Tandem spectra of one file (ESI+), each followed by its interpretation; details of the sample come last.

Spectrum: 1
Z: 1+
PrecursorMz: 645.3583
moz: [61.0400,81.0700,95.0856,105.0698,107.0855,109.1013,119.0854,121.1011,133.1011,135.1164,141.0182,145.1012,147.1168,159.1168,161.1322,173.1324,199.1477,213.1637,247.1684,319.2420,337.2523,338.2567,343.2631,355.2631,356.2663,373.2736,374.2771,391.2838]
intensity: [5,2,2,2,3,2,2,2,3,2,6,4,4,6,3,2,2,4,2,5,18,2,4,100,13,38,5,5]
Formula candidates: C31H53N2O12+ 0.18. Small ions: 159.1168 C12H15+, 141.0182 C6H5O4+. tR 267 s.

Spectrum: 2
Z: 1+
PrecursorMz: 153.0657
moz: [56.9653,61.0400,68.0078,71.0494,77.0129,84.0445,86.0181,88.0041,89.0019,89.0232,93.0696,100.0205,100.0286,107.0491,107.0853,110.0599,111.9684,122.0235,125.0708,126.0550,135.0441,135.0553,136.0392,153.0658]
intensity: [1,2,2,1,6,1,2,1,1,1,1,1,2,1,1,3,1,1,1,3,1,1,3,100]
[M+H]+ of C7H8N2O2, probably N1-Methyl-2-pyridone-5-carboxamide, Cn1cc(C(N)=O)ccc1=O. Estimated probability 0.86. tR 268 s.
Candidates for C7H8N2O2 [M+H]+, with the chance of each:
N1-Methyl-2-pyridone-5-carboxamide, Cn1cc(C(N)=O)ccc1=O 0.86
other 0.14
Assigned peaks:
m/z 153.0658 C7H9N2O2+ (precursor)
m/z 136.0392 C7H6NO2+ loss of NH3
m/z 135.0553 C7H7N2O+ loss of H2O
m/z 126.0550 C6H8NO2+ loss of HCN
m/z 125.0708 C6H9N2O+ loss of CO
m/z 122.0235 C6H4NO2+ loss of CH5N
m/z 110.0599 C6H8NO+ loss of HNCO
m/z 84.0445 C4H6NO+ loss of C3H3NO
m/z 77.0129 C4HN2+ loss of C3H8O2
m/z 71.0494 C4H7O+ loss of C3H2N2O

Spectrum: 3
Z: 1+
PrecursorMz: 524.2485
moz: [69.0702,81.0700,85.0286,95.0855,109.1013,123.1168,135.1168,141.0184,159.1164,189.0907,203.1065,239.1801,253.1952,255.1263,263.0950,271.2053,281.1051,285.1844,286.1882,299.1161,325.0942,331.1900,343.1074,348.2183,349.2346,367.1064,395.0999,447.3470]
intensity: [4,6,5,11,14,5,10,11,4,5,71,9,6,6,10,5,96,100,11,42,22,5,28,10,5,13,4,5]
Ion formula probably C26H38NO10+. Estimated probability 0.51. tR 268 s.
Assigned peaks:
m/z 331.1900 C20H27O4+
m/z 299.1161 C17H17NO4+•
m/z 285.1844 C19H25O2+
m/z 281.1051 C17H15NO3+•
m/z 271.2053 C19H27O+
m/z 253.1952 C19H25+
m/z 239.1801 C18H23+
m/z 203.1065 C13H15O2+
m/z 189.0907 C12H13O2+
m/z 159.1164 C12H15+
m/z 141.0184 C6H5O4+
m/z 135.1168 C10H15+
m/z 123.1168 C9H15+
m/z 109.1013 C8H13+
m/z 95.0855 C7H11+
m/z 85.0286 C4H5O2+
m/z 81.0700 C6H9+
m/z 69.0702 C5H9+

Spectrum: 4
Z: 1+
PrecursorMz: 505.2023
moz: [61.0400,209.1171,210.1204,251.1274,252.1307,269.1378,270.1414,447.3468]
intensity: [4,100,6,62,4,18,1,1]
Formula candidates: C21H33N2O12+ 0.70. If C21H33N2O12+: fragments: 269.1378 C14H21O5+, 251.1274 C14H19O4+, 209.1171 C12H17O3+. tR 269 s.

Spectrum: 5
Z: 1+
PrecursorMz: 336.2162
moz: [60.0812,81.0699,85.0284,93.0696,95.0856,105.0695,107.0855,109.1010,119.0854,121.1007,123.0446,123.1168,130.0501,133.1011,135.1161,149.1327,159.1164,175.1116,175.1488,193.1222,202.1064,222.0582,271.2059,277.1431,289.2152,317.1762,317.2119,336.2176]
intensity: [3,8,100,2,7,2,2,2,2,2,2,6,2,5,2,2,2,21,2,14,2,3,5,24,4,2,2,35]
Ion formula probably C19H30NO4+. Estimated probability 0.83. tR 269 s.
Assigned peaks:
m/z 336.2176 C19H30NO4+ (precursor)
m/z 277.1431 C16H21O4+ loss of C3H9N
m/z 193.1222 C12H17O2+
m/z 175.1116 C12H15O+
m/z 133.1011 C10H13+
m/z 123.1168 C9H15+
m/z 95.0856 C7H11+
m/z 85.0284 C4H5O2+
m/z 81.0699 C6H9+

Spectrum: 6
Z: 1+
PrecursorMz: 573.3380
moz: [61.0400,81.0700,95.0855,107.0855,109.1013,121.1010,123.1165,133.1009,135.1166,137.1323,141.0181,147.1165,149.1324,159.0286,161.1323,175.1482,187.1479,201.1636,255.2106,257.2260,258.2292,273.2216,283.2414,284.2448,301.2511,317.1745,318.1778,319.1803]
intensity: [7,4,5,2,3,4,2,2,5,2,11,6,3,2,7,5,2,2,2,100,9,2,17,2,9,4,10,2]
Formula candidates: C28H49N2O10+ 0.47. Small ions: 161.1323 C12H17+, 147.1165 C11H15+, 141.0181 C6H5O4+, 95.0855 C7H11+. tR 270 s.

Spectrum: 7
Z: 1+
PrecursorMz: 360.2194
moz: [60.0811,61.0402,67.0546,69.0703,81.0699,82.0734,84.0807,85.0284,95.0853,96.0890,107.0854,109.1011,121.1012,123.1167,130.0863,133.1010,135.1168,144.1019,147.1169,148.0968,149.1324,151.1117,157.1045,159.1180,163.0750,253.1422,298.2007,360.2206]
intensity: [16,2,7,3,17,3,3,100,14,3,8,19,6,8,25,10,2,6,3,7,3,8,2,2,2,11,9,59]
Ion formula probably C18H34NO4S+. Estimated probability 0.81. tR 271 s.
Assigned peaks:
m/z 360.2206 C18H34NO4S+ (precursor)
m/z 298.2007 C16H28NO4+ loss of C2H6S
m/z 151.1117 C10H15O+
m/z 148.0968 C6H14NO3+
m/z 144.1019 C7H14NO2+
m/z 133.1010 C10H13+
m/z 130.0863 C6H12NO2+
m/z 123.1167 C9H15+
m/z 121.1012 C9H13+
m/z 109.1011 C8H13+
m/z 107.0854 C8H11+
m/z 95.0853 C7H11+
m/z 85.0284 C4H5O2+
m/z 81.0699 C6H9+
m/z 67.0546 C5H7+
m/z 60.0811 C3H10N+

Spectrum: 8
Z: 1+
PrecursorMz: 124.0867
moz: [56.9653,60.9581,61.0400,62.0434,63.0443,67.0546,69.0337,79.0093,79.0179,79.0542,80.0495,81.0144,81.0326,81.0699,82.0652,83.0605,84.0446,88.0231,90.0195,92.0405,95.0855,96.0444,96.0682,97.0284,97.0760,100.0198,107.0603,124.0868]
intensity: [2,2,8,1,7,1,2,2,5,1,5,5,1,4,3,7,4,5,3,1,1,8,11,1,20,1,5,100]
Ion formula C6H10N3+; adduct and structure open. tR 271 s.

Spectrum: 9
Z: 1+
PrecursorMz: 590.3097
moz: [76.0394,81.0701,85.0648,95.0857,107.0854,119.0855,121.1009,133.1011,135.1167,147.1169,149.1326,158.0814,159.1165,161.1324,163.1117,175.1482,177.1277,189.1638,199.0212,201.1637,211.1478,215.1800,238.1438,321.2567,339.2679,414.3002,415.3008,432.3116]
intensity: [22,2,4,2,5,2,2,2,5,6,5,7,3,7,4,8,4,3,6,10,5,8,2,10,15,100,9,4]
Formula candidates: C35H44NO7+ 0.39; C27H48N3O9S+ 0.33; C28H49NO10P+ 0.08. Small ions: 161.1324 C12H17+, 158.0814 C7H12NO3+, 149.1326 C11H17+, 147.1169 C11H15+, 135.1167 C10H15+, 107.0854 C8H11+, 76.0394 C2H6NO2+. tR 271 s.

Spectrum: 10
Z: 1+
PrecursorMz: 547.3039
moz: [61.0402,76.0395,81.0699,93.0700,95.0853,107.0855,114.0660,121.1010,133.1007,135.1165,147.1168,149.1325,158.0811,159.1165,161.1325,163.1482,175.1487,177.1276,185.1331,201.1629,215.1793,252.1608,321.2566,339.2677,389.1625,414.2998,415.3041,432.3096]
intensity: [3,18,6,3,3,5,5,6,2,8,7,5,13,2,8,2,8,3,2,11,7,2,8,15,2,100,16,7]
Ion formula C26H47N2O8S+; adduct and structure open. tR 271 s.

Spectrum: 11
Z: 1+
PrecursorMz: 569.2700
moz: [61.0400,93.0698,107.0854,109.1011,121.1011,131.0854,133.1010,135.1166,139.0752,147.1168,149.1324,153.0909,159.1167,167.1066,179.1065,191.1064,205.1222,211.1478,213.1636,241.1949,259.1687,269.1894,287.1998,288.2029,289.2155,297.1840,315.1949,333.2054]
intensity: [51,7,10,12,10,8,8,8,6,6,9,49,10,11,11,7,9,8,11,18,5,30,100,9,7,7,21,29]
Ion formula probably C27H41N2O11+. This ion alone may not settle the call. Estimated probability 0.62. tR 272 s.
Assigned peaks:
m/z 333.2054 C20H29O4+
m/z 315.1949 C20H27O3+
m/z 297.1840 C20H25O2+
m/z 289.2155 C19H29O2+
m/z 287.1998 C19H27O2+
m/z 269.1894 C19H25O+
m/z 259.1687 C17H23O2+
m/z 241.1949 C18H25+
m/z 213.1636 C16H21+
m/z 211.1478 C16H19+
m/z 205.1222 C13H17O2+
m/z 191.1064 C12H15O2+
m/z 179.1065 C11H15O2+
m/z 167.1066 C10H15O2+
m/z 159.1167 C12H15+
m/z 153.0909 C9H13O2+
m/z 149.1324 C11H17+
m/z 147.1168 C11H15+
m/z 139.0752 C8H11O2+
m/z 135.1166 C10H15+
m/z 133.1010 C10H13+
m/z 131.0854 C10H11+
m/z 121.1011 C9H13+
m/z 109.1011 C8H13+
m/z 107.0854 C8H11+
m/z 93.0698 C7H9+

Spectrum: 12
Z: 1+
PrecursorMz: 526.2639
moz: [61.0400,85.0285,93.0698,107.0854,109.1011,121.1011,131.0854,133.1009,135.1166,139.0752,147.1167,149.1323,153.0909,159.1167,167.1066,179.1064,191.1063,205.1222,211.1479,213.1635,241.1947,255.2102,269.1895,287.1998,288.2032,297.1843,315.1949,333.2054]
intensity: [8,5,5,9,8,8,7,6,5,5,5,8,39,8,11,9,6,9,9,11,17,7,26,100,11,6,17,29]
Ion C26H40NO10+, likely [M+NH4]+ of C26H36O10; structure open. Estimated probability 0.86. tR 273 s.
Assigned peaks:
m/z 333.2054 C20H29O4+
m/z 315.1949 C20H27O3+
m/z 297.1843 C20H25O2+
m/z 287.1998 C19H27O2+
m/z 269.1895 C19H25O+
m/z 255.2102 C19H27+
m/z 241.1947 C18H25+
m/z 213.1635 C16H21+
m/z 211.1479 C16H19+
m/z 205.1222 C13H17O2+
m/z 191.1063 C12H15O2+
m/z 179.1064 C11H15O2+
m/z 167.1066 C10H15O2+
m/z 159.1167 C12H15+
m/z 153.0909 C9H13O2+
m/z 149.1323 C11H17+
m/z 147.1167 C11H15+
m/z 139.0752 C8H11O2+
m/z 135.1166 C10H15+
m/z 133.1009 C10H13+
m/z 131.0854 C10H11+
m/z 121.1011 C9H13+
m/z 109.1011 C8H13+
m/z 107.0854 C8H11+
m/z 93.0698 C7H9+
m/z 85.0285 C4H5O2+

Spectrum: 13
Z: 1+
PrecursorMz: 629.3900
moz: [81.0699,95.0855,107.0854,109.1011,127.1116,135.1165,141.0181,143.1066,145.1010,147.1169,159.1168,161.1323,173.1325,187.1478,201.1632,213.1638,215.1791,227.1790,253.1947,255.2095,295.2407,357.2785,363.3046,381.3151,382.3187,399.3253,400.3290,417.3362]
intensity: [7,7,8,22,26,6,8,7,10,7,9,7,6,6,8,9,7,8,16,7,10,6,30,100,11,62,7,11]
Ion C33H57O11+, likely [M+H]+ of C33H56O11; structure open. Likely class: Steroids and steroid derivatives. Estimated probability 0.93. tR 273 s.
Assigned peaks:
m/z 417.3362 C27H45O3+
m/z 399.3253 C27H43O2+
m/z 357.2785 C24H37O2+
m/z 295.2407 C22H31+
m/z 255.2095 C19H27+
m/z 253.1947 C19H25+
m/z 227.1790 C17H23+
m/z 215.1791 C16H23+
m/z 213.1638 C16H21+
m/z 201.1632 C15H21+
m/z 187.1478 C14H19+
m/z 173.1325 C13H17+
m/z 161.1323 C12H17+
m/z 159.1168 C12H15+
m/z 147.1169 C11H15+
m/z 145.1010 C11H13+
m/z 143.1066 C8H15O2+
m/z 141.0181 C6H5O4+
m/z 135.1165 C10H15+
m/z 127.1116 C8H15O+
m/z 109.1011 C8H13+
m/z 107.0854 C8H11+
m/z 95.0855 C7H11+
m/z 81.0699 C6H9+

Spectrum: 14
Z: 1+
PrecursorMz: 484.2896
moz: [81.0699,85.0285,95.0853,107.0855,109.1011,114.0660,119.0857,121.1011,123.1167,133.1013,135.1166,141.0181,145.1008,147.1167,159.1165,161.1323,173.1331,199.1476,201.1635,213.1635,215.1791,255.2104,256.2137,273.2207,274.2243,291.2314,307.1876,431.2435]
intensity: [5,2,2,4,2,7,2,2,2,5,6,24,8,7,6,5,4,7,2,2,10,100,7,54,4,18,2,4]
Likely Androsterone glucuronide, CC12CCC3C(CCC4CC(OC5OC(C(=O)O)C(O)C(O)C5O)CCC43C)C1CCC2=O or a close isomer (C25H38O8, [M+NH4]+). Likely class: Steroids and steroid derivatives. Estimated probability 0.75. tR 273 s.
Candidates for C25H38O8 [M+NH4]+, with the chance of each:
Androsterone glucuronide, CC12CCC3C(CCC4CC(OC5OC(C(=O)O)C(O)C(O)C5O)CCC43C)C1CCC2=O 0.75
5alpha-dihydrotestosterone 17-O-(beta-glucuronate), CC12CCC(=O)CC1CCC1C2CCC2(C)C(OC3OC(C(=O)O)C(O)C(O)C3O)CCC12 0.05
other 0.20
Assigned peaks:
m/z 431.2435 C25H35O6+ loss of 2 H2O + NH3
m/z 291.2314 C19H31O2+
m/z 273.2207 C19H29O+
m/z 255.2104 C19H27+
m/z 215.1791 C16H23+
m/z 199.1476 C15H19+
m/z 173.1331 C13H17+
m/z 161.1323 C12H17+
m/z 159.1165 C12H15+
m/z 147.1167 C11H15+
m/z 145.1008 C11H13+
m/z 141.0181 C6H5O4+
m/z 135.1166 C10H15+
m/z 133.1013 C10H13+
m/z 107.0855 C8H11+
m/z 81.0699 C6H9+

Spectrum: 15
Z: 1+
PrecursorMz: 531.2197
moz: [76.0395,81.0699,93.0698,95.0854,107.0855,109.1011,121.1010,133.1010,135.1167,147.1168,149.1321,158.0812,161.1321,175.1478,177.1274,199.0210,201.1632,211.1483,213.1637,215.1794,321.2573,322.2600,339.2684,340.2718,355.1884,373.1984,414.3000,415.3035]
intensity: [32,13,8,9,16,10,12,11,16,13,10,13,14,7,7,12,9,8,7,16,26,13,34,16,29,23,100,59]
Ion formula probably C26H36NaO10+. Estimated probability 0.75. tR 274 s.
Assigned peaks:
m/z 373.1984 C20H30NaO5+
m/z 355.1884 C20H28NaO4+
m/z 215.1794 C16H23+
m/z 213.1637 C16H21+
m/z 211.1483 C16H19+
m/z 201.1632 C15H21+
m/z 199.0210 C6H8NaO6+
m/z 177.1274 C12H17O+
m/z 175.1478 C13H19+
m/z 161.1321 C12H17+
m/z 149.1321 C11H17+
m/z 147.1168 C11H15+
m/z 135.1167 C10H15+
m/z 133.1010 C10H13+
m/z 121.1010 C9H13+
m/z 109.1011 C8H13+
m/z 107.0855 C8H11+
m/z 95.0854 C7H11+
m/z 93.0698 C7H9+
m/z 81.0699 C6H9+

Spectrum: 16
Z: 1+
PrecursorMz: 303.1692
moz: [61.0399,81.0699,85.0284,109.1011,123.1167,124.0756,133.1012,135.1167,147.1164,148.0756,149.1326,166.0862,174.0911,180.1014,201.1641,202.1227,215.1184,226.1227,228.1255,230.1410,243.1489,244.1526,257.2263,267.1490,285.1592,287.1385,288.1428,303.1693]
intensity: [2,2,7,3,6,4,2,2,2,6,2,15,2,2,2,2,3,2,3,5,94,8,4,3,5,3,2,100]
Tentatively CCC1=C(C)C(=O)NC1=Cc1[nH]c(C)c(CCC(=O)O)c1C or a related isomer (C17H22N2O3, [M+H]+). Estimated probability 0.51. tR 274 s.
Candidates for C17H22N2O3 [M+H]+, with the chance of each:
CCC1=C(C)C(=O)NC1=Cc1[nH]c(C)c(CCC(=O)O)c1C 0.29
CCC1=C(CC)C(=Cc2[nH]cc(CCC(=O)O)c2C)NC1=O 0.05
CCC1=C(C)C(=O)NC1=Cc1cc(C)c(CCCC(=O)O)[nH]1 0.04
other 0.62
Assigned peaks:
m/z 303.1693 C17H23N2O3+ (precursor)
m/z 285.1592 C17H21N2O2+ loss of H2O
m/z 243.1489 C15H19N2O+ loss of C2H4O2
m/z 166.0862 C9H12NO2+
m/z 148.0756 C9H10NO+
m/z 124.0756 C7H10NO+
m/z 123.1167 C9H15+
m/z 85.0284 C4H5O2+

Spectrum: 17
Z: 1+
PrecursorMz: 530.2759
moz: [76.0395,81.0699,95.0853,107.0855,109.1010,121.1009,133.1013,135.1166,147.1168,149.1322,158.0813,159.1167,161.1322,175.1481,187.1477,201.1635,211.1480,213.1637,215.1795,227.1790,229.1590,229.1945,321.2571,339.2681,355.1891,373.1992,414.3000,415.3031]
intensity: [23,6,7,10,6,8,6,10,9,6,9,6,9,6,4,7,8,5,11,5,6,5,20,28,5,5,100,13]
Ion formula C26H44NO8S+; adduct and structure open. tR 274 s.

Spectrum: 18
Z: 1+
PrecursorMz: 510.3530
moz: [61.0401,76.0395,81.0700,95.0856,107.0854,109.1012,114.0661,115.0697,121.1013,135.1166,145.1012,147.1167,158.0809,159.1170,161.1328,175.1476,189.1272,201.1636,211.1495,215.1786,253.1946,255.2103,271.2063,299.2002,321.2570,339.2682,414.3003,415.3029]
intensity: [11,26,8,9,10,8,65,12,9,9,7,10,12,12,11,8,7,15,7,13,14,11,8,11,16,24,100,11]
Formula candidates: C27H48N3O6+ 0.48. Small ions: 161.1328 C12H17+, 159.1170 C12H15+, 158.0809 C7H12NO3+, 147.1167 C11H15+, 145.1012 C11H13+, 135.1166 C10H15+, 121.1013 C9H13+, 114.0661 C4H8N3O+, 109.1012 C8H13+, 107.0854 C8H11+, 95.0856 C7H11+, 81.0700 C6H9+, 76.0395 C2H6NO2+. tR 274 s.

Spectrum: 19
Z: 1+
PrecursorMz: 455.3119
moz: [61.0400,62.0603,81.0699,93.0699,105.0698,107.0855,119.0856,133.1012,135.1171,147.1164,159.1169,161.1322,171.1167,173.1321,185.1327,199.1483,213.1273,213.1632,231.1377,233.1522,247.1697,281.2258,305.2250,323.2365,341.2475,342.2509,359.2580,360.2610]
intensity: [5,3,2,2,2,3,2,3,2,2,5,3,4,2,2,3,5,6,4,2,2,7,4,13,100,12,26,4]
Formula candidates: C24H43N2O6+ 0.28. Small ions: 159.1169 C12H15+. tR 275 s.

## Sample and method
Source: Homo sapiens
Mass spectrometer: Q Exactive
This injection: method: C18 RP-UHPLC, positive mode, Q Exactive; material: urine
Title: IIN - Seed Urine Data
Tags: Urine, Diabetes, Human
